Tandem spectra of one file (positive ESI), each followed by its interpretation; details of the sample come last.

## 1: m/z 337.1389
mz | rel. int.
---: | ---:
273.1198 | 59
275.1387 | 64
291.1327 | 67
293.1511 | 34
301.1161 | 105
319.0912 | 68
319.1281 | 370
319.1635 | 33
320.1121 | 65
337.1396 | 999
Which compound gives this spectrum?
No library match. No formula scored well. Retention 132 s.

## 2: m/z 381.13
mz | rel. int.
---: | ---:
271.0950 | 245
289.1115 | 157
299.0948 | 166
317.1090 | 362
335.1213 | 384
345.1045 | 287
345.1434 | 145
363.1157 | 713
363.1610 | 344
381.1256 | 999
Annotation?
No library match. No formula scored well. Retention 133 s.

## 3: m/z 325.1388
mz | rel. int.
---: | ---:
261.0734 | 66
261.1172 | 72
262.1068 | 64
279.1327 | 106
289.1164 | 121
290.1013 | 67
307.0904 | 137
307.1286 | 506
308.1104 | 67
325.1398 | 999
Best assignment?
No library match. No formula scored well. Retention 134 s.

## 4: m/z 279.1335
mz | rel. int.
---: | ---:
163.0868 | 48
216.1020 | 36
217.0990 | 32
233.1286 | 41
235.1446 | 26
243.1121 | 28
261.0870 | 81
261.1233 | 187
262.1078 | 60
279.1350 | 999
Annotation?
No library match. No formula scored well. Retention 134 s.

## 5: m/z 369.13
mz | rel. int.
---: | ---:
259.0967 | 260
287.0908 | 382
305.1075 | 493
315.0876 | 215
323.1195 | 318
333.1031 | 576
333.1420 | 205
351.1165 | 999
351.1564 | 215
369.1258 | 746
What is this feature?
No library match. No formula scored well. Retention 134 s.

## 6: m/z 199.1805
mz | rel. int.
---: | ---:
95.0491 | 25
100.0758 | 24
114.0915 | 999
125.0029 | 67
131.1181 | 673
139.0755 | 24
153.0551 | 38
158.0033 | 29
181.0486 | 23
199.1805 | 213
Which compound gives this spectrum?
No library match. No formula scored well. Low-mass fragments fit 131.1181 C6H15N2O+, 114.0915 C6H12NO+. Retention 135 s.

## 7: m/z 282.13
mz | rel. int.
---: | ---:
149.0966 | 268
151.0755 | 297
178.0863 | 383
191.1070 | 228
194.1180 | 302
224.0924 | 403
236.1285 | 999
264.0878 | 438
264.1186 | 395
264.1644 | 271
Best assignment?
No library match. No formula scored well. Retention 136 s.

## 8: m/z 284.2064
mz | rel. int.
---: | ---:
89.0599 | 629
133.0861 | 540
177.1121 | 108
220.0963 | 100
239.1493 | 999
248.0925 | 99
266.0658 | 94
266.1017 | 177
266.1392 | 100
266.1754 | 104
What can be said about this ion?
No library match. No formula scored well. Retention 138 s.

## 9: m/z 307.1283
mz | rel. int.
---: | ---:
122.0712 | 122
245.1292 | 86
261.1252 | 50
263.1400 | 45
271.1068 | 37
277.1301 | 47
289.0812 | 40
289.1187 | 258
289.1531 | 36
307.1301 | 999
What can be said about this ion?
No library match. No formula scored well. Low-mass fragments fit 122.0712 C6H8N3+. Retention 138 s.

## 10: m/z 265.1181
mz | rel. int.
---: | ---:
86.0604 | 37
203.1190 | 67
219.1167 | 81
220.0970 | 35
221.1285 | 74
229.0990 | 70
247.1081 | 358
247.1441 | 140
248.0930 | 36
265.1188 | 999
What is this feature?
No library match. No formula scored well. Low-mass fragments fit 86.0604 C4H8NO+. Retention 139 s.

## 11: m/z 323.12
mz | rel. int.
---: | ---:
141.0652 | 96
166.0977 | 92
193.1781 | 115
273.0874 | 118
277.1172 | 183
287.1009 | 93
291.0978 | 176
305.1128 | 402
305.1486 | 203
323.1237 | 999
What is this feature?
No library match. No formula scored well. Retention 139 s.

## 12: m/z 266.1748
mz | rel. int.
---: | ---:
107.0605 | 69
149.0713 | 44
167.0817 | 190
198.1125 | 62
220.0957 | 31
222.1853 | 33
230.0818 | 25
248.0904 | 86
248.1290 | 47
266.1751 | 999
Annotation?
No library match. No formula scored well. Retention 140 s.

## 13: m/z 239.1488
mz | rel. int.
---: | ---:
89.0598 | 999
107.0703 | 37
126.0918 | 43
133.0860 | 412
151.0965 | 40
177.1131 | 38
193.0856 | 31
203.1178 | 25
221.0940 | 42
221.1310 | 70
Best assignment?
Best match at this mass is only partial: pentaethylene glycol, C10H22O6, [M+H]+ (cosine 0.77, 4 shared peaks). No formula scored well. Low-mass fragments fit 89.0598 C4H9O2+. Possible markers: 89.0598 (polyethylene glycol unit). Retention 141 s.

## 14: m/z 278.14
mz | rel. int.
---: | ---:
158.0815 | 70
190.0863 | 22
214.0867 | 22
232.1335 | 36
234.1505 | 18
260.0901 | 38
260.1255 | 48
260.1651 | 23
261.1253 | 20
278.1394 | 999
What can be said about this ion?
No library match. No formula scored well. Low-mass fragments fit 158.0815 C7H12NO3+. Retention 142 s.

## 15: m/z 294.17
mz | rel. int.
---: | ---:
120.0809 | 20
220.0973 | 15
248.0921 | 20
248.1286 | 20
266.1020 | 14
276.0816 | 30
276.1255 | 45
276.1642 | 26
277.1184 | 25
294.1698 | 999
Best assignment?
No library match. No formula scored well. Low-mass fragments fit 120.0809 C8H10N+. Possible markers: 120.0809 (phenylalanine immonium). Retention 142 s.

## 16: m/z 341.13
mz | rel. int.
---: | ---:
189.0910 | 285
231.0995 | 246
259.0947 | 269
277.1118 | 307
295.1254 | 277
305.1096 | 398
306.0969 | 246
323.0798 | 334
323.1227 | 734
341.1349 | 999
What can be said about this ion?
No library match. No formula scored well. Retention 143 s.

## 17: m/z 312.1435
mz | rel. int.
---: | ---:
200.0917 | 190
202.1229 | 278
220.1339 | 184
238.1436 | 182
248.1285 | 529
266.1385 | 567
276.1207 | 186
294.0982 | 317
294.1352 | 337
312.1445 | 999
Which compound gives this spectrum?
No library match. No formula scored well. Retention 143 s.

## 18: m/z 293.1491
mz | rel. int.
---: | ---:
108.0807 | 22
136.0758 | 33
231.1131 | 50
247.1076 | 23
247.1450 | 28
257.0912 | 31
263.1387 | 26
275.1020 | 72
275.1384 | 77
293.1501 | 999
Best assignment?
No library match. No formula scored well. Low-mass fragments fit 136.0758 C8H10NO+, 108.0807 C7H10N+. Possible markers: 136.0758 (tyrosine immonium). Retention 144 s.

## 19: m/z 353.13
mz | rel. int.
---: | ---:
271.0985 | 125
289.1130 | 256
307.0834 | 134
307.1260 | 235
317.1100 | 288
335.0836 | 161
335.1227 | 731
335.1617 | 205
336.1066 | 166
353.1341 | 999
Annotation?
Reads as calcium adduct ion (CaC11H27N3O5S+). Retention 144 s.

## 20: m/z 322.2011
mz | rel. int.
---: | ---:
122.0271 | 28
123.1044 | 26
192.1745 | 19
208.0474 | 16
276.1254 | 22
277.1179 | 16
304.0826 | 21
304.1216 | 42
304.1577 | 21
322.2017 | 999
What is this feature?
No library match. No formula scored well. Retention 144 s.

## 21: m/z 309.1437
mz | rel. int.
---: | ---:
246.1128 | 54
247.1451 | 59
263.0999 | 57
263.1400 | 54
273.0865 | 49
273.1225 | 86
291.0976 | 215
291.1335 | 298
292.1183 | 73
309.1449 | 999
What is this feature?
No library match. No formula scored well. Retention 145 s.

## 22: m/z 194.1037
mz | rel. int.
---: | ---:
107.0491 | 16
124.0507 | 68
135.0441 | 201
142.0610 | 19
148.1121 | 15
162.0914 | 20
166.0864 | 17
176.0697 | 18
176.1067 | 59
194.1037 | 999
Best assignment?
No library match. No formula scored well. Low-mass fragments fit 148.1121 C10H14N+, 124.0507 C5H6N3O+. Retention 145 s.

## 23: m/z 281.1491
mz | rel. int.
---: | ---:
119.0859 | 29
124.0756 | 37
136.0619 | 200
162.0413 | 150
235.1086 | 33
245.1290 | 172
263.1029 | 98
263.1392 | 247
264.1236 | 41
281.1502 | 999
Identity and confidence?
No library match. No formula scored well. Low-mass fragments fit 162.0413 C6H4N5O+, 136.0619 C5H6N5+, 124.0756 C7H10NO+, 119.0859 C9H11+. Possible markers: 136.0619 (protonated adenine). Retention 146 s.

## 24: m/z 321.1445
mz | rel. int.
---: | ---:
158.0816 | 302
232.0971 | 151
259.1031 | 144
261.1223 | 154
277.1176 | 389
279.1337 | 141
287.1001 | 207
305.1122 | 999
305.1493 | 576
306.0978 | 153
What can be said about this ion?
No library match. No formula scored well. Low-mass fragments fit 158.0816 C7H12NO3+. Retention 147 s.

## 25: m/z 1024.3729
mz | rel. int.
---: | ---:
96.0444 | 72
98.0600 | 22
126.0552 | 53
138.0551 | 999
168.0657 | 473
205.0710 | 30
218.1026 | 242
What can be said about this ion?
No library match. No formula scored well. Low-mass fragments fit 168.0657 C8H10NO3+, 138.0551 C7H8NO2+, 126.0552 C6H8NO2+, 96.0444 C5H6NO+. Retention 148 s.

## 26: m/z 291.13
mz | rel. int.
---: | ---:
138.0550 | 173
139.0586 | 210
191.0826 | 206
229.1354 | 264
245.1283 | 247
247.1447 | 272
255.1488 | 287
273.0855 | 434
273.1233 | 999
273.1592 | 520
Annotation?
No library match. No formula scored well. Low-mass fragments fit 138.0550 C7H8NO2+. Retention 150 s.

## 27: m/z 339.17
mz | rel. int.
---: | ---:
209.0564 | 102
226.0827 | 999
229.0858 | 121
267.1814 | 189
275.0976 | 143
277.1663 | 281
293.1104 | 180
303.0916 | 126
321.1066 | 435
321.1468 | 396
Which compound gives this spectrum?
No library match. No formula scored well. Retention 150 s.

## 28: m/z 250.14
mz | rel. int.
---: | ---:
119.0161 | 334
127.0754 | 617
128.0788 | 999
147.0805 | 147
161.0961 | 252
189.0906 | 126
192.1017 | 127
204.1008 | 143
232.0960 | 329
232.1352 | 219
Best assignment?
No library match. No formula scored well. Low-mass fragments fit 127.0754 C7H11O2+. Retention 154 s.

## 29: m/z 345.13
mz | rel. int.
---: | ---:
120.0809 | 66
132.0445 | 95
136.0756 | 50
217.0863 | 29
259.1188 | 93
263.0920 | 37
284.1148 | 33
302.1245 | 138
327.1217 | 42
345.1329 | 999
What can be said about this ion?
Reads as calcium adduct ion (CaC11H26N2O6Na+). Retention 155 s.

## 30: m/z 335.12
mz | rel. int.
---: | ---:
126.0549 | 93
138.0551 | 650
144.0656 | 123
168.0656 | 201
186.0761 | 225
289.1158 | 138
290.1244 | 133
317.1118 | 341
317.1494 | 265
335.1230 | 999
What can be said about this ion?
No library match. No formula scored well. Low-mass fragments fit 168.0656 C8H10NO3+, 144.0656 C6H10NO3+, 138.0551 C7H8NO2+, 126.0549 C6H8NO2+. Retention 155 s.

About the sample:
Source given for the study: environmental samples
Mass spectrometer: Q Exactive
Method: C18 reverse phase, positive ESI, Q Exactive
Material: seawater dissolved organic matter
Latitude and longitude as deposited: 34.85 N, 121.53 W
Extract: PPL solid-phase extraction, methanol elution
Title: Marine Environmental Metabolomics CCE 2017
